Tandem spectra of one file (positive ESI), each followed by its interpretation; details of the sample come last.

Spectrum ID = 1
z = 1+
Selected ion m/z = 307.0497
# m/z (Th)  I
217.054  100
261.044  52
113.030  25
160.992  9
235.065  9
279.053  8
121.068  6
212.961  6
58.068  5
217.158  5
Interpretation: Mass differences fit CH2O2 to 261.044. Candidate ion formulas, none certain: C11H15O8S+ 0.32; C12H11N4O4S+ 0.11. Observed at 12.5 min.

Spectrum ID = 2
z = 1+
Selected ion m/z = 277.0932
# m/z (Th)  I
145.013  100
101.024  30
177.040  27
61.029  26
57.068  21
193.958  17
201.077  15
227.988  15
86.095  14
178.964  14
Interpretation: Unknown. Observed at 12.6 min.

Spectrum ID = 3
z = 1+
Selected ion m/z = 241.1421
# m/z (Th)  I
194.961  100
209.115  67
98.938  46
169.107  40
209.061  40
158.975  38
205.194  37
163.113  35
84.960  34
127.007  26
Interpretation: Mass differences fit CH4O to 209.115. Observed at 12.6 min.

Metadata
Source: Mus musculus
Acquired on: 6545 Q-TOF LC/MS
Study design: Bronchoalveolar lavage fluid from mice with or without induced acute respiratory distress syndrome was analysed by untargeted metabolomics. ARDS mice were treated with engineered extracellular vesicles carrying IL-10 or IL-4, and compared with sham-treated and LPS-only mice and with healthy controls.
Material: bronchoalveolar lavage fluid
Extract: chloroform-methanol-water (1:3:1)
Latitude and longitude as deposited: 40.00 N, 83.02 W
Health: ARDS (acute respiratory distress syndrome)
Treatment: sham
Title: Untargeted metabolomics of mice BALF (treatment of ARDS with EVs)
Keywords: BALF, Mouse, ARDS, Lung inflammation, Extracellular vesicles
